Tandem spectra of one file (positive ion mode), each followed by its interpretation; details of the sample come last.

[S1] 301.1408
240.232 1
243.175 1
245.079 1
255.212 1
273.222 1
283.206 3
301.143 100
Composition C16H22NaO4+; not identified further. This ion alone may not settle the call. RT = 7.1 min

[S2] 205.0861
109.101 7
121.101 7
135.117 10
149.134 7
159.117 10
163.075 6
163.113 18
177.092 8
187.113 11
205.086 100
Ion formula probably C12H13O3+. A better scan would help confirm this. RT = 7.4 min

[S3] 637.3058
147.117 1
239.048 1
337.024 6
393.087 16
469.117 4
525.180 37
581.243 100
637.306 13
Ion formula probably C33H51O8P2+. This ion alone may not settle the call. Confidence 0.71. RT = 8.0 min.
Assigned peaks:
- 337.024 C11H15O8P2+
- 393.087 C15H23O8P2+
- 469.117 C21H27O8P2+
- 525.180 C25H35O8P2+
- 581.243 C29H43O8P2+ (loss of C4H8)
- 637.306 C33H51O8P2+ precursor

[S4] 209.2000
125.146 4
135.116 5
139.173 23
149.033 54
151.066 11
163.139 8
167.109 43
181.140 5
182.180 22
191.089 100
Likely siloxane background ion. A better scan would help confirm this. Confidence 0.91. RT = 7.0 min

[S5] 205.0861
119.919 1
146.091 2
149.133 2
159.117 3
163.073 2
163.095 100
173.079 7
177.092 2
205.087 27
Ion formula probably C12H13O3+. A better scan would help confirm this. RT = 8.4 min

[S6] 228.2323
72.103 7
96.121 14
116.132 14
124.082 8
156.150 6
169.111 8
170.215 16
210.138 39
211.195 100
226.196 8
Composition C14H30NO+; not identified further. A better scan would help confirm this. Much of the strong signal is not assigned to this ion. RT = 8.7 min

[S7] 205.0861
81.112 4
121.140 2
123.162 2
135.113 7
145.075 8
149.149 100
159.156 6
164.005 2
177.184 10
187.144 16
Ion formula probably C12H13O3+. A better scan would help confirm this. Much of the strong signal is not assigned to this ion. RT = 7.4 min

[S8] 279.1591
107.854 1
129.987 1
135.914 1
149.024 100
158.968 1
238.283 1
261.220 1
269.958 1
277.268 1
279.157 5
Likely formula C16H22O4 ([M+H]+, ion C16H23O4+). Likely class: Benzene and substituted derivatives. Confidence 0.88. RT = 8.5 min.
Possible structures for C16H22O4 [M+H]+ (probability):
- Diisobutyl phthalate, CC(C)COC(=O)c1ccccc1C(=O)OCC(C)C: 0.30
- Dibutyl phthalate, CCCCOC(=O)c1ccccc1C(=O)OCCCC: 0.08
- Octyl hydrogen phthalate, CCCCCCCCOC(=O)c1ccccc1C(=O)O: 0.06
- not listed: 0.56
Assigned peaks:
- 149.024 C8H5O3+
- 279.157 C16H23O4+ precursor

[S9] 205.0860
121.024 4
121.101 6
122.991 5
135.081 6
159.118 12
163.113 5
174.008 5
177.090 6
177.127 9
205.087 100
Ion formula probably C12H13O3+. A better scan would help confirm this. RT = 8.5 min

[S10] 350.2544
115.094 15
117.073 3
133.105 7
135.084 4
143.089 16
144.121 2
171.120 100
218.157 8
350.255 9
Formula candidates: C18H40NOS2+ (82% of fragment height). RT = 7.1 min

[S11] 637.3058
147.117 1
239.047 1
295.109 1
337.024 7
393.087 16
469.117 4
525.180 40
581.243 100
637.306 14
Formula candidates: C28H46N4NaO11+ (100% of fragment height). Mass differences fit C4H8 to 581.243. RT = 8.7 min

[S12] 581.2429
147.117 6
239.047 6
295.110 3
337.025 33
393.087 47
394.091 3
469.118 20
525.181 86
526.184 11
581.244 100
Formula candidates: C30H37N4O6S+ (89% of fragment height). Mass differences fit C4H8 to 525.181. By mass alone: 147.117 C11H15+. RT = 7.8 min

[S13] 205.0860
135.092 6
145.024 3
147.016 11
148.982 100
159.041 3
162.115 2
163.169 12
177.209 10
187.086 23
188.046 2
Ion formula probably C12H13O3+. A better scan would help confirm this. Much of the strong signal is not assigned to this ion. RT = 7.6 min

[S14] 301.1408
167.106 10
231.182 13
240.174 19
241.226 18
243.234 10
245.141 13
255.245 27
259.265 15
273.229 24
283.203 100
Composition C16H22NaO4+; not identified further. This ion alone may not settle the call. RT = 7.1 min

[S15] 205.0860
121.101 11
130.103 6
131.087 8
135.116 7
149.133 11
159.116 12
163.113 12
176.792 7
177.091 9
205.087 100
Ion formula probably C12H13O3+. A better scan would help confirm this. RT = 6.9 min

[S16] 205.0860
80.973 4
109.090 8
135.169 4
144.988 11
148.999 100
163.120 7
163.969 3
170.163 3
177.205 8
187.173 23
Ion formula probably C12H13O3+. A better scan would help confirm this. Much of the strong signal is not assigned to this ion. RT = 7.1 min

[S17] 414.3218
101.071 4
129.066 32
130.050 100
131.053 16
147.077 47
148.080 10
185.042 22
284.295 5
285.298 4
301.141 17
[M+H]+ of C23H43NO5; a weak lead is Glu-C18:0, CCCCCCCCCCCCCCCCCC(=O)NC(CCC(=O)O)C(=O)O or something close to it. RT = 7.0 min

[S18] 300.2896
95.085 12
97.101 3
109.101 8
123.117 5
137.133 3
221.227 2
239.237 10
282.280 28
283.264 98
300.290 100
[M+H]+ of C18H37NO2; probably Palmitoylethanolamide, CCCCCCCCCCCCCCCC(=O)NCCO or a near isomer. Confidence 0.74. RT = 8.8 min.
Possible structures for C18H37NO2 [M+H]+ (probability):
- Palmitoylethanolamide, CCCCCCCCCCCCCCCC(=O)NCCO: 0.74
- 2-aminoethyl hexadecanoate, CCCCCCCCCCCCCCCC(=O)OCCN: 0.04
- not listed: 0.22
Assigned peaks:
- 95.085 C7H11+
- 109.101 C8H13+
- 123.117 C9H15+
- 239.237 C16H31O+ (loss of C2H7NO)
- 282.280 C18H36NO+ (loss of H2O)
- 283.264 C18H35O2+ (loss of NH3)
- 300.290 C18H38NO2+ precursor

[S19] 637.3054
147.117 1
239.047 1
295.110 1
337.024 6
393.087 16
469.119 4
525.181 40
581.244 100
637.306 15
Formula candidates: C33H51O8P2+ (100% of fragment height). Mass differences fit C4H8 to 581.244. RT = 8.2 min

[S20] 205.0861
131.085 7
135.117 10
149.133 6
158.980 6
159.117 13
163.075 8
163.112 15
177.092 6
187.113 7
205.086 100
Ion formula probably C12H13O3+. A better scan would help confirm this. RT = 8.9 min

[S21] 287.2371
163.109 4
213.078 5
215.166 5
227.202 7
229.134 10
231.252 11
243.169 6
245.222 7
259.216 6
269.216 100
Ion formula probably C20H31O+. A better scan would help confirm this. Much of the strong signal is not assigned to this ion. RT = 7.3 min

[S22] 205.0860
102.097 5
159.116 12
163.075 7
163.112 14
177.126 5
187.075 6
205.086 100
Ion formula probably C12H13O3+. A better scan would help confirm this. RT = 8.7 min

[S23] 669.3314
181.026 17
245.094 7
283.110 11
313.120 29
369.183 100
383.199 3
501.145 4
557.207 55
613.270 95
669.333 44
Formula candidates: C34H55O9P2+ (100% of fragment height). Mass differences fit C4H8 to 613.270. RT = 8.2 min

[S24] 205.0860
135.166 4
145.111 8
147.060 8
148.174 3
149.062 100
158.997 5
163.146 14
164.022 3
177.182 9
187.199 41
Ion formula probably C12H13O3+. A better scan would help confirm this. Much of the strong signal is not assigned to this ion. RT = 8.7 min

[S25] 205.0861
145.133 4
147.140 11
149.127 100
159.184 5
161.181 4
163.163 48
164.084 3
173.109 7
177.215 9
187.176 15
Ion formula probably C12H13O3+. A better scan would help confirm this. Much of the strong signal is not assigned to this ion. RT = 8.4 min

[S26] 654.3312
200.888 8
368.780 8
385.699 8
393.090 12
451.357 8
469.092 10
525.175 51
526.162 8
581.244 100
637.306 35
Likely formula C33H50O8P2 ([M+NH4]+, ion C33H54NO8P2+). A better scan would help confirm this. Confidence 0.75. RT = 7.9 min.
Possible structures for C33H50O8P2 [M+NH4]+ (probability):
- CC(C)(C)c1ccc(OP2(=O)OCC3(CO2)COP(=O)(Oc2ccc(C(C)(C)C)cc2C(C)(C)C)OC3)c(C(C)(C)C)c1: 0.28
- not listed: 0.72
Assigned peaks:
- 393.090 C18H21NO5P2+•
- 451.357 C31H47O2+
- 581.244 C29H43O8P2+ (loss of C4H11N)
- 637.306 C33H51O8P2+ (loss of NH3)

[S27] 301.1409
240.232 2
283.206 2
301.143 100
Composition C16H22NaO4+; not identified further. This ion alone may not settle the call. RT = 7.7 min

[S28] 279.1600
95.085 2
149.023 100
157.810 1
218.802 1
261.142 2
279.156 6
Likely formula C16H22O4 ([M+H]+, ion C16H23O4+). A better scan would help confirm this. Confidence 0.76. RT = 8.3 min.
Possible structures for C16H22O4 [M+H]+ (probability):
- Dibutyl phthalate, CCCCOC(=O)c1ccccc1C(=O)OCCCC: 0.30
- MEHP, CCCCC(CC)COC(=O)c1ccccc1C(=O)O: 0.09
- Octyl hydrogen phthalate, CCCCCCCCOC(=O)c1ccccc1C(=O)O: 0.05
- Diisobutyl phthalate, CC(C)COC(=O)c1ccccc1C(=O)OCC(C)C: 0.05
- not listed: 0.51
Assigned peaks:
- 149.023 C8H5O3+
- 279.156 C16H23O4+ precursor

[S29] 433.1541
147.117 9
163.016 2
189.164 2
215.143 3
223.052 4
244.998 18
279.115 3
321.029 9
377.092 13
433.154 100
Formula candidates: C19H31O7P2+ (96% of fragment height); C24H27NaO4P+ (100% of fragment height). Mass differences fit C4H8 to 377.092. By mass alone: 147.117 C11H15+. RT = 7.6 min

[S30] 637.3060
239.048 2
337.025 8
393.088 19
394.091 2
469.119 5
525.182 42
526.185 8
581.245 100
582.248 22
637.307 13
Ion formula probably C33H51O8P2+. Confidence 0.58. RT = 7.7 min.
Possible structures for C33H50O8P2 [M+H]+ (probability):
- CC(C)(C)c1ccc(OP2(=O)OCC3(CO2)COP(=O)(Oc2ccc(C(C)(C)C)cc2C(C)(C)C)OC3)c(C(C)(C)C)c1: 0.47
- not listed: 0.53
Assigned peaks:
- 337.025 C11H15O8P2+
- 393.088 C15H23O8P2+
- 469.119 C21H27O8P2+
- 525.182 C25H35O8P2+
- 581.245 C29H43O8P2+ (loss of C4H8)
- 637.307 C33H51O8P2+ precursor

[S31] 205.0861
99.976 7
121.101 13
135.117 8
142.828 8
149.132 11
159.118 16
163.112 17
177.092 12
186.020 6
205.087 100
Ion formula probably C12H13O3+. A better scan would help confirm this. RT = 7.2 min

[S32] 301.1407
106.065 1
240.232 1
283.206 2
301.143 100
Composition C16H22NaO4+; not identified further. This ion alone may not settle the call. RT = 7.3 min

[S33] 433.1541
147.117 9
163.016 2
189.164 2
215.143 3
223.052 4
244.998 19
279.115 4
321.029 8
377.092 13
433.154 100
Formula candidates: C19H31O7P2+ (96% of fragment height); C24H27NaO4P+ (100% of fragment height). Mass differences fit C4H8 to 377.092. By mass alone: 147.117 C11H15+. RT = 7.5 min

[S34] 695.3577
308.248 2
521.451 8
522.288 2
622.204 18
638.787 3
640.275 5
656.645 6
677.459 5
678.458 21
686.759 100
Ion formula probably C35H57N2O8P2+. This ion alone may not settle the call. Much of the strong signal is not assigned to this ion. RT = 7.9 min

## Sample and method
Instrument: LTQ Velos ETD
This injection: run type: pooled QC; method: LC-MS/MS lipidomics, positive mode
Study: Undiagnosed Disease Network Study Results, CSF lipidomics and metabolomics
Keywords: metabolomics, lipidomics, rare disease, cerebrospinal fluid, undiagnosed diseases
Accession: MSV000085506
